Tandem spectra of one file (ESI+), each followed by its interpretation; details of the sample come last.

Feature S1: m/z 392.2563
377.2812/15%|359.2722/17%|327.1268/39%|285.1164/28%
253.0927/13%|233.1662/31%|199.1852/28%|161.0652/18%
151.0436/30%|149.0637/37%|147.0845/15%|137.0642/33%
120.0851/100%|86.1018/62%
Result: The ion is C21H34N3O4+. A better scan would help confirm this. Some main peaks are unassigned, so the spectrum may be mixed. RT 4.0 min.

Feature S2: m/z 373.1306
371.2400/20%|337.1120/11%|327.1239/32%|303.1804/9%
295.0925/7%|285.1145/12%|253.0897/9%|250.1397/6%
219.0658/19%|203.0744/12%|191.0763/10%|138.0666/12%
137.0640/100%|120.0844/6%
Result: Best ion formula, uncertain: C20H21O7+. A better scan would help confirm this. Some main peaks are unassigned, so the spectrum may be mixed. RT 4.1 min.

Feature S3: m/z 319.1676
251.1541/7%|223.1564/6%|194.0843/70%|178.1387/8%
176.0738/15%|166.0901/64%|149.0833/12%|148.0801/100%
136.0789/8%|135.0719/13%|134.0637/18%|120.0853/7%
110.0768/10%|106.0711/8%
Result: Best ion formula, uncertain: C17H23N2O4+. A better scan would help confirm this. Some main peaks are unassigned, so the spectrum may be mixed. RT 4.1 min.

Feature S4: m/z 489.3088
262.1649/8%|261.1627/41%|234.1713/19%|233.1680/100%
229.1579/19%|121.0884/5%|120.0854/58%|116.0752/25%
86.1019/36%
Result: Ion C26H41N4O5+, likely [M+H]+ of C26H40N4O5; structure open. Some main peaks are unassigned, so the spectrum may be mixed. RT 4.1 min.

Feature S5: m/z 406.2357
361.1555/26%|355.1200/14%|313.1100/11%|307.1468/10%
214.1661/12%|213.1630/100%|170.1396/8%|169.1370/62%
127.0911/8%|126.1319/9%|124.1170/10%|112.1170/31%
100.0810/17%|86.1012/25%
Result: Best ion formula, uncertain: C21H32N3O5+. A better scan would help confirm this. Some main peaks are unassigned, so the spectrum may be mixed. RT 4.1 min.

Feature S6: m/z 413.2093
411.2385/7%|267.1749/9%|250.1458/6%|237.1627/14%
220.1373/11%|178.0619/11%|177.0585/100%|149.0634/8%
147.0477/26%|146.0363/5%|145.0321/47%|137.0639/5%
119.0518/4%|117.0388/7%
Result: Best ion formula, uncertain: C23H29N2O5+. A better scan would help confirm this. RT 4.1 min.

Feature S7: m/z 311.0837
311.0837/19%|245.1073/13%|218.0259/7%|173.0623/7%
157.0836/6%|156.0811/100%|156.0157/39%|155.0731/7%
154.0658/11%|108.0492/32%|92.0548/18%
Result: Likely Sulfadimethoxine, COc1cc(NS(=O)(=O)c2ccc(N)cc2)nc(OC)n1 (C12H14N4O4S, [M+H]+). Class: Benzene and substituted derivatives. Estimated probability 0.79. RT 4.1 min.
Ranked candidates for C12H14N4O4S [M+H]+: Sulfadimethoxine, COc1cc(NS(=O)(=O)c2ccc(N)cc2)nc(OC)n1 (0.79); sulphamoprine, COc1cc(OC)nc(NS(=O)(=O)c2ccc(N)cc2)n1 (0.09); Sulfadoxine, COc1ncnc(NS(=O)(=O)c2ccc(N)cc2)c1OC (0.05); other (0.07)
Fragment ions: 108.0492: C3H10NOS+; 156.0811: C11H10N+; 311.0837: C12H15N4O4S+ precursor

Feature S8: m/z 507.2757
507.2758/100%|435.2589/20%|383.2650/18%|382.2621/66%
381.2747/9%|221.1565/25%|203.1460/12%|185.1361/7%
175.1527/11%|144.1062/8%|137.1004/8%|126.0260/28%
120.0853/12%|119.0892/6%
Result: Best ion formula, uncertain: C23H43N2O8S+. Estimated probability 0.51. RT 4.2 min.
Fragment ions: 119.0892: C6H15S+; 120.0853: C5H14NS+; 126.0260: C5H6N2S+•; 185.1361: C11H21S+; 382.2621: C21H36NO5+; 507.2758: C23H43N2O8S+ precursor

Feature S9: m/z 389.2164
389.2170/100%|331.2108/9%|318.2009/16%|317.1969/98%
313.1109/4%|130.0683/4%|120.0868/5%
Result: [M+Na]+ of C17H34O8; best candidate, uncertain: CCCCOCCOCCOCCOCCOCCOCCC(=O)O. A better scan would help confirm this. Estimated probability 0.64. RT 4.2 min.
Ranked candidates for C17H34O8 [M+Na]+: CCCCOCCOCCOCCOCCOCCOCCC(=O)O (0.64); other (0.36)
Fragment ions: 331.2108: C15H32NaO6+ (C2H2O2 lost); 389.2170: C17H34NaO8+ precursor

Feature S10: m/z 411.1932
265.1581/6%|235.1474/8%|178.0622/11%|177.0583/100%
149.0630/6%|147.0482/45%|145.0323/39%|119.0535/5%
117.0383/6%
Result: Likely COc1cc(C=CC(=O)NCCCCNC(=O)C=Cc2ccc(O)cc2)ccc1O (C23H26N2O5, [M+H]+). Class: Cinnamic acids and derivatives. A better scan would help confirm this. Estimated probability 0.74. RT 4.3 min.
Ranked candidates for C23H26N2O5 [M+H]+: COc1cc(C=CC(=O)NCCCCNC(=O)C=Cc2ccc(O)cc2)ccc1O (0.74); other (0.26)
Fragment ions: 177.0583: C13H7N+•

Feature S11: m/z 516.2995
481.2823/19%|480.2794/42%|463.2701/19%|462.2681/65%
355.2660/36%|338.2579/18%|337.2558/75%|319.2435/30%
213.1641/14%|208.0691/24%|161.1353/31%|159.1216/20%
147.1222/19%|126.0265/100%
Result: The ion is C26H46NO7S+. Class: Steroids and steroid derivatives. Estimated probability 1.00. RT 4.3 min.
Fragment ions: 159.1216: C9H19S+; 213.1641: C16H21+; 319.2435: C24H31+; 337.2558: C24H33O+; 355.2660: C24H35O2+; 480.2794: C26H42NO5S+ (2 H2O lost)

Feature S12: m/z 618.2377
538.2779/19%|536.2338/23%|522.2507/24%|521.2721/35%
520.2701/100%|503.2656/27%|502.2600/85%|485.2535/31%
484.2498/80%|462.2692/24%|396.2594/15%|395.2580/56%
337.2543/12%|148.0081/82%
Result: Best ion formula, uncertain: C26H45NNaO10S2+. Estimated probability 0.69. RT 4.3 min.
Ranked candidates for C26H45NO10S2 [M+Na]+: 3-Sulfocholyltaurine, CC(CCC(=O)NCCS(=O)(=O)O)C1CCC2C3C(O)CC4CC(OS(=O)(=O)O)CCC4(C)C3CC(O)C12C (0.20); other (0.80)
Fragment ions: 148.0081: C4H6NO3S+; 538.2779: C26H43NaO10+•

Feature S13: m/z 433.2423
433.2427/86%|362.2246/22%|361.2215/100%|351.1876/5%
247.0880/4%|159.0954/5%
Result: Ion C19H38NaO9+, likely [M+Na]+ of C19H38O9; structure open. Estimated probability 0.71. RT 4.3 min.
Ranked candidates for C19H38O9 [M+Na]+: CCCCOCCOCCOCCOCCOCCOCCOCCC(=O)O (0.23); other (0.77)
Fragment ions: 361.2215: C16H34NaO7+ (C3H4O2 lost); 433.2427: C19H38NaO9+ precursor

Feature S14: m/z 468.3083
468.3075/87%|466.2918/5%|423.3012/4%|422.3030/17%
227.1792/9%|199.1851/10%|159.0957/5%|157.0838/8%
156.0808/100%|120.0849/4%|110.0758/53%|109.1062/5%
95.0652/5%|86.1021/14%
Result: Ion C24H42N3O6+, likely [M+H]+ of C24H41N3O6; structure open. A better scan would help confirm this. Estimated probability 0.74. RT 4.3 min.
Fragment ions: 156.0808: C11H10N+; 422.3030: C23H40N3O4+ (CH2O2 lost); 468.3075: C24H42N3O6+ precursor

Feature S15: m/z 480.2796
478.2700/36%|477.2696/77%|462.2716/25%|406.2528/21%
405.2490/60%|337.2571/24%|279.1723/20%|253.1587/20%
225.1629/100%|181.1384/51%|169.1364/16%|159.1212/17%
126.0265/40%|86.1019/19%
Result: The ion is C26H42NO5S+. A better scan would help confirm this. RT 4.3 min.

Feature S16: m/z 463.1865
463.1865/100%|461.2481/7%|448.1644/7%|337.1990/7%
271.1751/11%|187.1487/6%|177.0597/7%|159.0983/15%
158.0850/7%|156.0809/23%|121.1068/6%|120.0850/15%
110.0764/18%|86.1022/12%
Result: The ion is C24H28N2NaO6+. Another ion of the same compound would help confirm this. RT 4.4 min.

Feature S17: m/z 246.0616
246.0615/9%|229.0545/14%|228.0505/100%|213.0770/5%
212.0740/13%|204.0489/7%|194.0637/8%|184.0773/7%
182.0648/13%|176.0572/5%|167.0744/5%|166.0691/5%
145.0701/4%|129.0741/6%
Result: Precursor loses H2O to 228.0505, H2S to 212.0740. RT 4.4 min.

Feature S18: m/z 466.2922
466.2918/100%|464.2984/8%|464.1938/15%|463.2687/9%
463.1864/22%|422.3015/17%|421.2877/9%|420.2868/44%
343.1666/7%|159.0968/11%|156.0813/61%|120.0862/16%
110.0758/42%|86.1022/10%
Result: Precursor loses CO2 to 422.3015, CH2O2 to 420.2868. RT 4.4 min.

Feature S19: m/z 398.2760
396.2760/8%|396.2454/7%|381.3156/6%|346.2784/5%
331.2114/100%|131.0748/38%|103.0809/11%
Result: Best ion formula, uncertain: C18H40NO8+. Another ion of the same compound would help confirm this. RT 4.5 min.

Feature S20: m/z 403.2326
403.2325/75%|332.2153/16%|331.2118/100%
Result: Ion C18H36NaO8+, likely [M+Na]+ of C18H36O8; structure open. Estimated probability 0.85. RT 4.5 min.
Ranked candidates for C18H36O8 [M+Na]+: CC(O)COC(C)COC(C)COC(C)COC(C)COCCC(=O)O (0.30); CCC(C)COCCOCCOCCOCCOCCOCCC(=O)O (0.12); CC(O)COC(C)COC(C)COC(C)COC(C)COC(C)C(=O)O (in silico) (0.03); other (0.55)
Fragment ions: 331.2118: C15H32NaO6+ (C3H4O2 lost); 403.2325: C18H36NaO8+ precursor

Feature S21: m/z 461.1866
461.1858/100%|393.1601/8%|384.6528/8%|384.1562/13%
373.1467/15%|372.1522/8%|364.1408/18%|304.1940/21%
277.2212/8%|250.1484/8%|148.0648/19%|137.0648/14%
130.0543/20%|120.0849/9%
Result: Unassigned. RT 4.5 min.

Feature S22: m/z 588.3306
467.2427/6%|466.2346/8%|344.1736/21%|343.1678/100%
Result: Formula candidates: C31H46N3O8+ (76% of fragment height); C29H51NO9P+ (79% of fragment height). RT 4.5 min.

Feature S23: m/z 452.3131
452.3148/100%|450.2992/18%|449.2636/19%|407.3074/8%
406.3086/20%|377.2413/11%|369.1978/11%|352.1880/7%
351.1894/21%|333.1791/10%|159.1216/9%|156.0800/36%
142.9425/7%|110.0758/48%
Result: Best ion formula, uncertain: C24H42N3O5+. RT 4.6 min.

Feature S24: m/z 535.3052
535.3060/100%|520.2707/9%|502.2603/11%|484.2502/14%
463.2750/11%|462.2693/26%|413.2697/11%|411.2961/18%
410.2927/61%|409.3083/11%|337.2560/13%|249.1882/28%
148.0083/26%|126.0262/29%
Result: Best ion formula, uncertain: C25H47N2O8S+. Estimated probability 0.64. RT 4.7 min.
Ranked candidates for C25H46N2O8S [M+H]+: C[N+](C)(C)CC(CC(=O)[O-])OC(=O)CCCCCCCC=CCCCCCC(=O)NCCS(=O)(=O)O (in silico) (0.22); other (0.78)
Fragment ions: 126.0262: C5H6N2S+•; 337.2560: C24H33O+; 409.3083: C23H41N2O4+; 410.2927: C23H40NO5+; 413.2697: C18H41N2O6S+; 484.2502: C25H40O7S+•; 502.2603: C25H42O8S+•; 535.3060: C25H47N2O8S+ precursor

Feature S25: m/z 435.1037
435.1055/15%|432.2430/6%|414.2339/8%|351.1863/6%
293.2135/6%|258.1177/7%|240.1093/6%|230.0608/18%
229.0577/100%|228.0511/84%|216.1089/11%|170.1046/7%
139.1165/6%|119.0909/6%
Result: Formula candidates: C18H24N2NaO5S2+ (63% of fragment height). RT 4.7 min.

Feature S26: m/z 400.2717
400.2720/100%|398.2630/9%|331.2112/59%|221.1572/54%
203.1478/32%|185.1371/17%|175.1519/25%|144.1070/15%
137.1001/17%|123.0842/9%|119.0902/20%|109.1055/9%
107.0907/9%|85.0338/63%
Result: The ion is C21H38NO6+. Some main peaks are unassigned, so the spectrum may be mixed. RT 4.7 min.

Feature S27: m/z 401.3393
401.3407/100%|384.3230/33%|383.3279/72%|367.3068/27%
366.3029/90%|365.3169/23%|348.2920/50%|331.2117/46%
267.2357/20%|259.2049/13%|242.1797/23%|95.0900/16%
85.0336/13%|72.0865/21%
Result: Ion C22H45N2O4+, likely [M+H]+ of C22H44N2O4; structure open. RT 4.7 min.

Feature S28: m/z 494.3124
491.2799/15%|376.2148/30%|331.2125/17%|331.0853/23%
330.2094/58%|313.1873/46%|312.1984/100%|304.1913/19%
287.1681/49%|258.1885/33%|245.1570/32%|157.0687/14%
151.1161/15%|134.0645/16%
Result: Best ion formula, uncertain: C27H44NO7+. The call may need more than this one scan. Some main peaks are unassigned, so the spectrum may be mixed. RT 4.8 min.

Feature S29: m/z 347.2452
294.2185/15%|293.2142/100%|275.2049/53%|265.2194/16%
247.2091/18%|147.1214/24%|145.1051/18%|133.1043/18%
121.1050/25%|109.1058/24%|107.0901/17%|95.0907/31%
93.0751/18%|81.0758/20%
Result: The ion is C18H35O6+. A better scan would help confirm this. Some main peaks are unassigned, so the spectrum may be mixed. RT 4.8 min.

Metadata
Sample origin: Mus musculus
Mass spectrometer: impact
Run details: extract: 50% methanol; infection phase: post; method: LC-MS C18 positive ESI, maXis Impact; time: day 24 post-infection; latitude and longitude as deposited: 32.84 N, 117.26 W; treatment: uninfected control; health: healthy; material: feces
MassIVE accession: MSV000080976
